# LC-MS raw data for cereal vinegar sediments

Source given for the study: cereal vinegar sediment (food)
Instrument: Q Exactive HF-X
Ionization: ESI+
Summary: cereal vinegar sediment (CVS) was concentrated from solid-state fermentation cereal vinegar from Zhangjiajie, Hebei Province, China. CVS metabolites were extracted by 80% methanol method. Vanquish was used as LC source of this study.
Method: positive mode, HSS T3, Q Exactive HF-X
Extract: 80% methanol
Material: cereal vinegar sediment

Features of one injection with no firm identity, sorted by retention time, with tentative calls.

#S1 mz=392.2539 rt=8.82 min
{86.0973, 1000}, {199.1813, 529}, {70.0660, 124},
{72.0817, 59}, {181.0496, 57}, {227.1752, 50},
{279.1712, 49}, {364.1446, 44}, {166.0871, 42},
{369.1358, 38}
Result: Tentatively Leu-Leu-Phe, CC(C)CC(N)C(=O)NC(CC(C)C)C(=O)NC(Cc1ccccc1)C(=O)O or a related isomer (C21H33N3O4, [M+H]+). Class: Polypeptides.
Ranked candidates for C21H33N3O4 [M+H]+: Leu-Leu-Phe, CC(C)CC(N)C(=O)NC(CC(C)C)C(=O)NC(Cc1ccccc1)C(=O)O 0.12 | Ile-Leu-Phe, CCC(C)C(N)C(=O)NC(CC(C)C)C(=O)NC(Cc1ccccc1)C(=O)O 0.05 | Leu-Ile-Phe, CCC(C)C(NC(=O)C(N)CC(C)C)C(=O)NC(Cc1ccccc1)C(=O)O 0.05 | Ile-Ile-Phe, CCC(C)C(N)C(=O)NC(C(=O)NC(Cc1ccccc1)C(=O)O)C(C)CC 0.04 | something else 0.74
Assigned peaks: 70.0660: C4H8N+ | 72.0817: C4H10N+ | 86.0973: C5H12N+ | 166.0871: C9H12NO2+ | 181.0496: C9H9O4+ | 199.1813: C11H23N2O+ | 279.1712: C15H23N2O3+

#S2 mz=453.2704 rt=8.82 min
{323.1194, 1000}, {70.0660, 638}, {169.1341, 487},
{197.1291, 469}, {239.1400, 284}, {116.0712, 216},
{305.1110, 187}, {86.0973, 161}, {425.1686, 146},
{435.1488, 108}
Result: Best ion formula, uncertain: C22H37N4O6+.
Assigned peaks: 70.0660: C4H8N+ | 86.0973: C5H12N+ | 116.0712: C5H10NO2+ | 169.1341: C9H17N2O+ | 197.1291: C10H17N2O2+ | 239.1400: C12H19N2O3+

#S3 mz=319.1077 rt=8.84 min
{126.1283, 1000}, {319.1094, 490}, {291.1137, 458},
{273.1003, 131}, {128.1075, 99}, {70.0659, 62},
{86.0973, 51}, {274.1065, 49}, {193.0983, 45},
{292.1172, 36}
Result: Mass differences fit CO to 291.1137. Small ions: 128.1075 C7H14NO+, 126.1283 C8H16N+, 86.0973 C5H12N+, 70.0659 C4H8N+.

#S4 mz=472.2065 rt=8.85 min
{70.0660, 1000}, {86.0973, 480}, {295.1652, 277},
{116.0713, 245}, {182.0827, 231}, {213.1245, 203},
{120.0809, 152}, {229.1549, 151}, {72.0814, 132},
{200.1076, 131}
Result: Small ions: 120.0809 C8H10N+, 116.0713 C5H10NO2+, 86.0973 C5H12N+, 72.0814 C4H10N+, 70.0660 C4H8N+. Commonly read as 120.0809 (phenylalanine immonium), 86.0973 (leucine or isoleucine immonium), 70.0660 (proline immonium), though other structures fit.

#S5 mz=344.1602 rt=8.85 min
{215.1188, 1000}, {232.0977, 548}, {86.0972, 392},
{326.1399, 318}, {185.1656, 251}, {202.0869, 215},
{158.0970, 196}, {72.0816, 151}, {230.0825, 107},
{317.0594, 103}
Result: Tentative formulas, best first: C18H22N3O4+ (83% of fragment height). If right, neutral C18H21N3O4, [M+H]+. Under C18H22N3O4+: peaks explained: 232.0977 C13H14NO3+, 230.0825 C13H12NO3+, 215.1188 C13H15N2O+, 202.0869 C12H12NO2+, 158.0970 C11H12N+, 86.0972 C5H12N+, 72.0816 C4H10N+. Mass differences fit C5H7NO3 to 215.1188.

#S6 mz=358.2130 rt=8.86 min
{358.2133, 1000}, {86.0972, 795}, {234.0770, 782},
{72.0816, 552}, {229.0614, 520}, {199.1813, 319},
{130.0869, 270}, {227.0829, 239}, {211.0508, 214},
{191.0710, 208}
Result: Small ions: 130.0869 C6H12NO2+, 86.0972 C5H12N+, 72.0816 C4H10N+. Commonly read as 86.0972 (leucine or isoleucine immonium), though other structures fit.

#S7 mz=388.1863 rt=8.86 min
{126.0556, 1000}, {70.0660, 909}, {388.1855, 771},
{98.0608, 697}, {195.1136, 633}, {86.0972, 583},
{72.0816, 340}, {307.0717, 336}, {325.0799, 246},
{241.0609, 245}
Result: Tentative formulas, best first: C20H26N3O5+ (75% of fragment height). If right, neutral C20H25N3O5, [M+H]+. Under C20H26N3O5+: peaks explained: 241.0609 C13H9N2O3+, 195.1136 C10H15N2O2+, 126.0556 C6H8NO2+, 98.0608 C5H8NO+, 86.0972 C5H12N+, 72.0816 C4H10N+, 70.0660 C4H8N+.

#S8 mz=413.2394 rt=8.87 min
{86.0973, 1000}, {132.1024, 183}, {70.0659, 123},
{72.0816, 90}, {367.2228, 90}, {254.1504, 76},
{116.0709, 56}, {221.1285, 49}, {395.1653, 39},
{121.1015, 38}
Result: Ion C19H33N4O6+, likely [M+H]+ of C19H32N4O6; structure open.
Assigned peaks: 70.0659: C4H8N+ | 72.0816: C4H10N+ | 86.0973: C5H12N+ | 116.0709: C5H10NO2+ | 132.1024: C6H14NO2+ | 221.1285: C12H17N2O2+ | 254.1504: C12H20N3O3+
